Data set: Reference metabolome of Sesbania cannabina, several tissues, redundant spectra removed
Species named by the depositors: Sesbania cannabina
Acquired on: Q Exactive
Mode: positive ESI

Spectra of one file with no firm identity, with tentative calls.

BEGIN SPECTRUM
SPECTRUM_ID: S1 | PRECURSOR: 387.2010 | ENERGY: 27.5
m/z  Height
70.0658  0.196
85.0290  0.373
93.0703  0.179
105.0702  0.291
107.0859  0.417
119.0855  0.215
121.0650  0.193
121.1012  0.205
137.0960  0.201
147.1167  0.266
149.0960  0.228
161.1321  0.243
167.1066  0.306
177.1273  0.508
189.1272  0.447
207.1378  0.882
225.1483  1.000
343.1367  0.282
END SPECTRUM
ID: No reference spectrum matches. No formula scored well. Neutral losses: C6H10O5 to 225.1483, C6H12O6 to 207.1378. By mass alone: 161.1321 C12H17+, 149.0960 C10H13O+, 147.1167 C11H15+, 137.0960 C9H13O+, 121.1012 C9H13+, 121.0650 C8H9O+, 119.0855 C9H11+, 107.0859 C8H11+, 105.0702 C8H9+, 93.0703 C7H9+, 85.0290 C4H5O2+.

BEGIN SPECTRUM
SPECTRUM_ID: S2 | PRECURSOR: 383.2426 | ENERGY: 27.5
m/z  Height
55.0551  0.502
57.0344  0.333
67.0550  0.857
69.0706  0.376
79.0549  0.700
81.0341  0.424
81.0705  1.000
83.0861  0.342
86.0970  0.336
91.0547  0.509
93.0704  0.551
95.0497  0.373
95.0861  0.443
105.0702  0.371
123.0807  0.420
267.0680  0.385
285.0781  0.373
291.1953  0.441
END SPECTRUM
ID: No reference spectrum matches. No formula scored well. By mass alone: 123.0807 C8H11O+, 105.0702 C8H9+, 95.0861 C7H11+, 95.0497 C6H7O+, 93.0704 C7H9+, 91.0547 C7H7+, 86.0970 C5H12N+, 83.0861 C6H11+, 81.0705 C6H9+. Often a marker: 91.0547 (benzyl or tropylium), 86.0970 (leucine or isoleucine immonium); isomers are possible.

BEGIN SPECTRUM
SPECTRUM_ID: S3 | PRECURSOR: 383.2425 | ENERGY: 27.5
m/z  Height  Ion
67.0550  0.439  C5H7+
79.0547  0.091  C6H7+
81.0705  0.350  C6H9+
93.0704  0.080  C7H9+
95.0860  0.094  C7H11+
107.0858  0.077  C8H11+
109.0651  0.116  C7H9O+
109.1015  0.326  C8H13+
111.0443  0.151  C6H7O2+
137.0596  1.000  C8H9O2+
147.1166  0.083  C11H15+
173.1174  0.103  C9H17O3+
203.1793  0.092  C15H23+
231.1746  0.104  C16H23O+
249.1849  0.122  C16H25O2+
277.1796  0.508  C17H25O3+
295.1903  0.221  C17H27O4+ (C4H8O2 lost)
383.2427  0.146  C21H35O6+ (precursor)
END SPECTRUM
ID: Likely formula C21H34O6 ([M+H]+, ion C21H35O6+).

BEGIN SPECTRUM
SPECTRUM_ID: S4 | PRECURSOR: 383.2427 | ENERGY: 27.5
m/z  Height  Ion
55.0551  0.271  C4H7+
57.0344  0.187  C3H5O+
67.0550  1.000  C5H7+
69.0707  0.211  C5H9+
79.0549  0.410  C6H7+
81.0705  0.897  C6H9+
91.0548  0.630  C7H7+
93.0704  0.330  C7H9+
95.0497  0.400  C6H7O+
95.0860  0.239  C7H11+
105.0703  0.492  C8H9+
107.0859  0.349  C8H11+
109.1015  0.550  C8H13+
119.0859  0.223  C9H11+
133.1013  0.695  C10H13+
151.1118  0.436  C10H15O+
285.1692  0.179  C15H25O5+ (C6H10O lost)
383.2445  0.213  C21H35O6+ (precursor)
END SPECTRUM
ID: Tentative composition C21H35O6+.

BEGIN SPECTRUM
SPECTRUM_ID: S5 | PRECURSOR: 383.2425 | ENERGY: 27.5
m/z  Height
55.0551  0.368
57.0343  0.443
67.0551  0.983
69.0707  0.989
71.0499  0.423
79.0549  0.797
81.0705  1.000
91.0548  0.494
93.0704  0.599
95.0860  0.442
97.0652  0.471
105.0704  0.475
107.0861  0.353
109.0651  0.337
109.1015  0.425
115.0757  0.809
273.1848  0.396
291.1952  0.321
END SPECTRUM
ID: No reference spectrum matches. No formula scored well. By mass alone: 115.0757 C6H11O2+, 109.1015 C8H13+, 109.0651 C7H9O+, 107.0861 C8H11+, 105.0704 C8H9+, 97.0652 C6H9O+, 95.0860 C7H11+, 93.0704 C7H9+, 91.0548 C7H7+. Often a marker: 91.0548 (benzyl or tropylium); isomers are possible.

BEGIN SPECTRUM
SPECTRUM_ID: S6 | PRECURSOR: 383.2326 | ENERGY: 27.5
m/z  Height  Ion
67.0550  0.157  C5H7+
79.0549  0.101  C6H7+
81.0705  0.152  C6H9+
91.0548  0.094  C7H7+
93.0703  0.119  C7H9+
95.0860  0.094  C7H11+
98.0605  0.099  C5H8NO+
118.0654  0.399  C8H8N+
130.0653  0.143  C9H8N+
144.0807  0.242  C10H10N+
146.0600  1.000  C9H8NO+
152.1434  0.868  C10H18N+
188.0706  0.749  C11H10NO2+
196.1695  0.501  C12H22NO+
210.1487  0.081  C12H20NO2+
254.1753  0.140  C14H24NO3+
339.2066  0.490  C21H27N2O2+ (C2H4O lost)
383.2329  0.839  C23H31N2O3+ (precursor)
END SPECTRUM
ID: Likely formula C23H30N2O3 ([M+H]+, ion C23H31N2O3+).

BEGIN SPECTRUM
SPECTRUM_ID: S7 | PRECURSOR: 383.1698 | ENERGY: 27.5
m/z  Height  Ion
67.0550  0.219  C5H7+
79.0548  0.201  C6H7+
81.0705  0.235  C6H9+
91.0548  0.193  C7H7+
93.0704  0.219  C7H9+
95.0859  0.157  C7H11+
105.0702  0.200  C8H9+
135.0441  0.222  C8H7O2+
147.0806  0.118  C10H11O+
163.0390  1.000  C9H7O3+
179.0340  0.153  C9H7O4+
189.1274  0.236  C13H17O+
233.1171  0.220  C14H17O3+
243.1017  0.199
261.1126  0.176  C15H17O4+
279.1236  0.176  C15H19O5+
293.1376  0.200  C16H21O5+ (C3H6O3 lost)
297.1330  0.206  C15H21O6+ (C4H6O2 lost)
END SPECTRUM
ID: Likely formula C19H26O8 ([M+H]+, ion C19H27O8+).

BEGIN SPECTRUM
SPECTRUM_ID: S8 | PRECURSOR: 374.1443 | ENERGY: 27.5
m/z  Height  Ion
61.0292  0.017
69.0342  0.045  C4H5O+
81.0341  0.033
85.0290  0.170  C4H5O2+
89.0392  0.057  C7H5+
97.0288  0.046  C5H5O2+
100.0760  0.026
117.0337  0.176  C8H5O+
127.0390  0.024
134.0360  0.019
135.0441  0.027
145.0283  0.466  C9H5O2+
145.0491  0.027
149.0598  0.081  C9H9O2+
163.0392  0.043  C9H7O3+
177.0545  1.000  C10H9O3+
178.0577  0.017
195.0651  0.377  C10H11O4+
END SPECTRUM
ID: Tentatively COc1cc(C=CC(=O)O)ccc1OC1OC(CO)C(O)C(O)C1O or a related isomer (C16H20O9, [M+NH4]+). Class: Organooxygen compounds.
Structure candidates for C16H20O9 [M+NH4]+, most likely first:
  COc1cc(C=CC(=O)O)ccc1OC1OC(CO)C(O)C(O)C1O, p=0.61
  Feruloyl Hexoside, COc1cc(C=CC(=O)OC2OC(CO)C(O)C(O)C2O)ccc1O, p=0.12
  not listed, p=0.27

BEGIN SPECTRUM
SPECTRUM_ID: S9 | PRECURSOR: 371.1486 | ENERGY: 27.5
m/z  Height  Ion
107.0496  0.206  C7H7O+
137.0597  1.000  C8H9O2+
159.0805  0.210  C11H11O+
167.0702  0.506  C9H11O3+
187.0752  0.235  C12H11O2+
217.0857  0.650  C13H13O3+
247.0967  0.282  C14H15O4+
249.0906  0.250  C17H13O2+
261.0908  0.275  C18H13O2+
277.0861  0.201  C18H13O3+ (C3H10O3 lost)
285.0759  0.418  C16H13O5+ (C5H10O lost)
293.1169  0.251  C19H17O3+ (C2H6O3 lost)
300.0989  0.444  C17H16O5+•
301.1067  0.220  C17H17O5+ (C4H6O lost)
309.1114  0.211  C19H17O4+ (C2H6O2 lost)
321.1118  0.347  C20H17O4+ (CH6O2 lost)
353.1381  0.608  C21H21O5+ (H2O lost)
371.1497  0.219  C21H23O6+ (precursor)
END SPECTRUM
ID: [M+H-H2O]+ of C21H24O7; best candidate, uncertain: Medioresil, COc1cc(C2OCC3C(c4cc(OC)c(O)c(OC)c4)OCC23)ccc1O.
Structure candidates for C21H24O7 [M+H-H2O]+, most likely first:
  Medioresil, COc1cc(C2OCC3C(c4cc(OC)c(O)c(OC)c4)OCC23)ccc1O, p=0.53
  not listed, p=0.47

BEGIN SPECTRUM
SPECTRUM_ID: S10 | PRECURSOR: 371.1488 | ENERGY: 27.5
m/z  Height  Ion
107.0493  0.205  C7H7O+
137.0597  1.000  C8H9O2+
156.0570  0.265  C11H8O+•
159.0805  0.179  C11H11O+
167.0703  0.478  C9H11O3+
187.0753  0.203  C12H11O2+
217.0856  0.667  C13H13O3+
241.0857  0.193  C15H13O3+
247.0968  0.291  C14H15O4+
249.0909  0.216  C17H13O2+
261.0907  0.284  C18H13O2+
277.0862  0.227  C18H13O3+ (C3H10O3 lost)
278.0934  0.175  C18H14O3+•
285.0753  0.350  C16H13O5+ (C5H10O lost)
293.1172  0.233  C19H17O3+ (C2H6O3 lost)
300.0988  0.465  C17H16O5+•
321.1113  0.367  C20H17O4+ (CH6O2 lost)
353.1385  0.478  C21H21O5+ (H2O lost)
END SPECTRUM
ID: [M+H-H2O]+ of C21H24O7; best candidate, uncertain: Medioresil, COc1cc(C2OCC3C(c4cc(OC)c(O)c(OC)c4)OCC23)ccc1O.
Structure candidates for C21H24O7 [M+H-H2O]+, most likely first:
  Medioresil, COc1cc(C2OCC3C(c4cc(OC)c(O)c(OC)c4)OCC23)ccc1O, p=0.53
  not listed, p=0.47

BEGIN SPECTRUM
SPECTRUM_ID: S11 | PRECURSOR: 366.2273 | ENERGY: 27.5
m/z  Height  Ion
86.0969  0.033  C5H12N+
91.0547  0.023  C7H7+
92.0499  0.047  C6H6N+
106.0657  0.020  C7H8N+
117.0572  0.022
118.0654  0.169  C8H8N+
119.0733  0.022
120.0810  0.101  C8H10N+
136.0619  0.023
144.0813  0.025  C10H10N+
162.0913  0.170  C10H12NO+
163.0992  0.042
173.1291  0.027
202.1588  0.035  C14H20N+
207.1128  0.058
230.1539  0.277  C15H20NO+
292.1905  0.495  C17H26NO3+ (C3H6O2 lost)
366.2274  1.000  C20H32NO5+ (precursor)
END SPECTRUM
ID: Likely formula C20H31NO5 ([M+H]+, ion C20H32NO5+).

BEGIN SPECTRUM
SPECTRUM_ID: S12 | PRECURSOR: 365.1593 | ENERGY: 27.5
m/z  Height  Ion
67.0550  0.102  C5H7+
69.0707  0.067  C5H9+
79.0549  0.134  C6H7+
81.0706  0.102  C6H9+
91.0547  0.190  C7H7+
93.0703  0.081  C7H9+
95.0496  0.108  C6H7O+
105.0338  0.083  C7H5O+
105.0702  0.140  C8H9+
117.0701  0.075  C9H9+
119.0493  0.067  C8H7O+
123.0443  0.070  C7H7O2+
129.0700  0.065  C10H9+
131.0855  0.072  C10H11+
145.1011  0.063  C11H13+
287.1278  0.071  C17H19O4+ (C2H6O3 lost)
315.1227  0.102  C18H19O5+ (CH6O2 lost)
365.1594  1.000  C19H25O7+ (precursor)
END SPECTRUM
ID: Likely formula C19H24O7 ([M+H]+, ion C19H25O7+).

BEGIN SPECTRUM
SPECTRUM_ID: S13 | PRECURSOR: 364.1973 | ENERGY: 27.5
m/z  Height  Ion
79.0548  0.011
81.0342  0.031
81.0706  0.015
85.0291  0.013
95.0497  0.014
105.0703  0.010
119.0352  0.011
136.0618  1.000  C5H6N5+
137.0460  0.018
193.1219  0.014
211.1331  0.021
346.1870  0.049  C17H24N5O3+ (H2O lost)
364.1977  0.269  C17H26N5O4+ (precursor)
END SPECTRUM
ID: Tentative composition C17H26N5O4+.

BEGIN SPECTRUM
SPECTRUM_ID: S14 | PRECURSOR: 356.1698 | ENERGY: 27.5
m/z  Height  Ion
55.0186  0.389  C3H3O+
57.0344  1.000  C3H5O+
67.0551  0.414  C5H7+
73.0291  0.355  C3H5O2+
79.0550  0.458  C6H7+
83.0135  0.546  C4H3O2+
85.0290  0.413  C4H5O2+
95.0132  0.614  C5H3O2+
95.0495  0.825  C6H7O+
97.0652  0.431  C6H9O+
123.0440  0.706  C7H7O2+
125.0597  0.405  C7H9O2+
140.0341  0.425  C6H6NO3+
156.0291  0.455  C6H6NO4+
182.0812  0.381  C9H12NO3+
252.1595  0.905  C14H22NO3+
284.1487  0.786  C14H22NO5+ (C3H4O2 lost)
356.1699  0.585  C17H26NO7+ (precursor)
END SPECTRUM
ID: Tentative composition C17H26NO7+.

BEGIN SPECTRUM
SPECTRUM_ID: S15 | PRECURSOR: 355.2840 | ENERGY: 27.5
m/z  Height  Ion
55.0551  0.397  C4H7+
67.0551  0.892  C5H7+
69.0707  0.561  C5H9+
79.0549  0.324  C6H7+
81.0706  1.000  C6H9+
83.0862  0.327  C6H11+
93.0704  0.369  C7H9+
95.0861  0.920  C7H11+
105.0705  0.214  C8H9+
107.0860  0.249  C8H11+
109.1016  0.492  C8H13+
121.1015  0.415  C9H13+
123.1170  0.270  C9H15+
133.1010  0.217  C10H13+
245.2266  0.555  C18H29+
263.2371  0.499  C18H31O+ (C3H8O3 lost)
337.2728  0.247  C21H37O3+ (H2O lost)
355.2833  0.587  C21H39O4+ (precursor)
END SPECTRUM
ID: Likely formula C21H38O4 ([M+H]+, ion C21H39O4+).

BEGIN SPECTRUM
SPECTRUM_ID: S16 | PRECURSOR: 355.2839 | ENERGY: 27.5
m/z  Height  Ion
55.0551  0.354  C4H7+
67.0550  0.734  C5H7+
69.0706  0.441  C5H9+
79.0549  0.278  C6H7+
81.0705  1.000  C6H9+
83.0861  0.313  C6H11+
93.0703  0.344  C7H9+
95.0860  0.730  C7H11+
97.1015  0.173  C7H13+
107.0860  0.218  C8H11+
109.1016  0.425  C8H13+
119.0857  0.175  C9H11+
121.1012  0.318  C9H13+
123.1169  0.170  C9H15+
133.1013  0.173  C10H13+
245.2264  0.442  C18H29+
263.2365  0.372  C18H31O+ (C3H8O3 lost)
337.2737  0.190  C21H37O3+ (H2O lost)
END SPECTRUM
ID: Likely formula C21H38O4 ([M+H]+, ion C21H39O4+).

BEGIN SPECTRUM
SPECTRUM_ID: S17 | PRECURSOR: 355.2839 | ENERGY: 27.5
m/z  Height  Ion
55.0551  0.464  C4H7+
67.0550  0.734  C5H7+
69.0706  0.538  C5H9+
79.0548  0.263  C6H7+
81.0705  1.000  C6H9+
83.0861  0.374  C6H11+
93.0703  0.292  C7H9+
95.0860  0.804  C7H11+
97.1016  0.221  C7H13+
107.0858  0.254  C8H11+
109.1014  0.446  C8H13+
121.1014  0.311  C9H13+
123.1169  0.223  C9H15+
133.1013  0.195  C10H13+
245.2265  0.351  C18H29+
263.2368  0.433  C18H31O+ (C3H8O3 lost)
337.2740  0.265  C21H37O3+ (H2O lost)
355.2832  0.218  C21H39O4+ (precursor)
END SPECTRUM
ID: Ion formula C21H39O4+; adduct and structure open.

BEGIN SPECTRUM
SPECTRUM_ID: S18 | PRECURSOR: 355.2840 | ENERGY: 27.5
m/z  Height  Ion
55.0551  0.475  C4H7+
67.0550  0.829  C5H7+
69.0706  0.587  C5H9+
79.0549  0.312  C6H7+
81.0705  1.000  C6H9+
83.0861  0.387  C6H11+
91.0539  0.207  C7H7+
93.0703  0.339  C7H9+
95.0860  0.909  C7H11+
97.1017  0.265  C7H13+
107.0858  0.262  C8H11+
109.1015  0.413  C8H13+
121.1013  0.336  C9H13+
133.1009  0.218  C10H13+
245.2264  0.428  C18H29+
263.2367  0.461  C18H31O+ (C3H8O3 lost)
333.1733  0.313
337.2741  0.233  C21H37O3+ (H2O lost)
END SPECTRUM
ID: Likely formula C21H38O4 ([M+H]+, ion C21H39O4+).

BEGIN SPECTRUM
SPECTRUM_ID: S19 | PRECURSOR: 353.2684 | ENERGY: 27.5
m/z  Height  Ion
55.0551  0.445  C4H7+
67.0550  0.851  C5H7+
69.0707  0.737  C5H9+
79.0549  0.511  C6H7+
81.0705  1.000  C6H9+
83.0862  0.298  C6H11+
91.0548  0.235  C7H7+
93.0704  0.541  C7H9+
95.0860  0.703  C7H11+
105.0703  0.193  C8H9+
107.0859  0.370  C8H11+
109.1015  0.414  C8H13+
121.1014  0.302  C9H13+
135.1168  0.242  C10H15+
153.1274  0.223  C10H17O+
261.2214  0.414  C18H29O+ (C3H8O3 lost)
279.2318  0.238  C18H31O2+ (C3H6O2 lost)
353.2689  0.385  C21H37O4+ (precursor)
END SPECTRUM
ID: A weak lead: MG 18:2;O, C21H38O5, [M+H-H2O]+.

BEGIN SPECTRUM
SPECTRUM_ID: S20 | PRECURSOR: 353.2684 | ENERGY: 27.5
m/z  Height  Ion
55.0550  0.427  C4H7+
67.0550  1.000  C5H7+
69.0707  0.387  C5H9+
71.0863  0.350  C5H11+
79.0549  0.471  C6H7+
81.0705  0.914  C6H9+
91.0548  0.212  C7H7+
93.0704  0.461  C7H9+
95.0860  0.669  C7H11+
99.0809  0.316  C6H11O+
107.0859  0.402  C8H11+
109.1016  0.364  C8H13+
121.1013  0.210  C9H13+
135.1168  0.241  C10H15+
147.1167  0.192  C11H15+
261.2217  0.355  C18H29O+ (C3H8O3 lost)
279.2318  0.199  C18H31O2+ (C3H6O2 lost)
353.2690  0.397  C21H37O4+ (precursor)
END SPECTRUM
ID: A weak lead: MG 18:3, C21H36O4, [M+H]+.

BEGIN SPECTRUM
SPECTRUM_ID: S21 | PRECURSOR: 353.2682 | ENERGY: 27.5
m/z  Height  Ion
67.0550  1.000  C5H7+
79.0549  0.509  C6H7+
81.0705  0.982  C6H9+
91.0548  0.197  C7H7+
93.0704  0.667  C7H9+
95.0861  0.745  C7H11+
107.0859  0.383  C8H11+
109.1015  0.362  C8H13+
121.1015  0.342  C9H13+
123.1171  0.217  C9H15+
131.0856  0.272  C10H11+
135.1167  0.315  C10H15+
145.1013  0.190  C11H13+
149.1323  0.226  C11H17+
173.1323  0.193  C13H17+
243.2110  0.191  C18H27+
261.2211  0.979  C18H29O+ (C3H8O3 lost)
353.2678  0.213  C21H37O4+ (precursor)
END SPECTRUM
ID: A weak lead: MG 18:3, C21H36O4, [M+H]+.

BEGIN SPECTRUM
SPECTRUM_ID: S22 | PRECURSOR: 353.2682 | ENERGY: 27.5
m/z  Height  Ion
55.0551  0.229  C4H7+
67.0550  0.905  C5H7+
79.0549  0.460  C6H7+
81.0705  1.000  C6H9+
91.0548  0.219  C7H7+
93.0704  0.523  C7H9+
95.0860  0.690  C7H11+
105.0703  0.163  C8H9+
107.0858  0.340  C8H11+
109.1015  0.424  C8H13+
121.1013  0.297  C9H13+
123.1169  0.208  C9H15+
131.0857  0.187  C10H11+
135.1168  0.213  C10H15+
145.1012  0.158  C11H13+
149.1326  0.154  C11H17+
261.2212  0.700  C18H29O+ (C3H8O3 lost)
353.2722  0.158  C21H37O4+ (precursor)
END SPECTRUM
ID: A weak lead: MG 18:3, C21H36O4, [M+H]+.

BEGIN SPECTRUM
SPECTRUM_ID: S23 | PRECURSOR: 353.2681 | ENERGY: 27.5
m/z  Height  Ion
67.0550  0.953  C5H7+
69.0707  0.172  C5H9+
79.0549  0.474  C6H7+
81.0705  1.000  C6H9+
91.0547  0.187  C7H7+
93.0704  0.593  C7H9+
95.0861  0.699  C7H11+
105.0702  0.174  C8H9+
107.0857  0.401  C8H11+
109.1015  0.381  C8H13+
121.1014  0.290  C9H13+
123.1169  0.223  C9H15+
135.1169  0.295  C10H15+
149.1327  0.242  C11H17+
173.1329  0.168  C13H17+
243.2106  0.256  C18H27+
261.2213  0.836  C18H29O+ (C3H8O3 lost)
353.2691  0.173  C21H37O4+ (precursor)
END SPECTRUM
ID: A weak lead: MG 18:3, C21H36O4, [M+H]+.

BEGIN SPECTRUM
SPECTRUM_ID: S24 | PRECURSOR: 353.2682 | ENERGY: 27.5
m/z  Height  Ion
67.0550  0.973  C5H7+
79.0549  0.476  C6H7+
81.0705  1.000  C6H9+
91.0547  0.272  C7H7+
93.0704  0.682  C7H9+
95.0860  0.709  C7H11+
105.0702  0.212  C8H9+
107.0859  0.432  C8H11+
109.1015  0.367  C8H13+
119.0857  0.180  C9H11+
121.1014  0.305  C9H13+
123.1172  0.194  C9H15+
131.0858  0.237  C10H11+
135.1168  0.268  C10H15+
145.1013  0.180  C11H13+
149.1323  0.194  C11H17+
243.2108  0.187  C18H27+
261.2213  0.972  C18H29O+ (C3H8O3 lost)
END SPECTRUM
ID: A weak lead: MG 18:3, C21H36O4, [M+H]+.

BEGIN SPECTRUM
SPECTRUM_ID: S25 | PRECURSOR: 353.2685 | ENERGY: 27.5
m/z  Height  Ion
67.0550  0.847  C5H7+
79.0549  0.559  C6H7+
81.0705  1.000  C6H9+
91.0548  0.276  C7H7+
93.0704  0.714  C7H9+
95.0860  0.730  C7H11+
105.0702  0.209  C8H9+
107.0859  0.423  C8H11+
109.1016  0.274  C8H13+
121.1014  0.323  C9H13+
131.0856  0.269  C10H11+
135.1169  0.291  C10H15+
145.1013  0.184  C11H13+
149.1326  0.266  C11H17+
163.1482  0.198  C12H19+
173.1323  0.192  C13H17+
243.2107  0.325  C18H27+
261.2211  0.829  C18H29O+ (C3H8O3 lost)
END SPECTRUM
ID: A weak lead: MG 18:3, C21H36O4, [M+H]+.
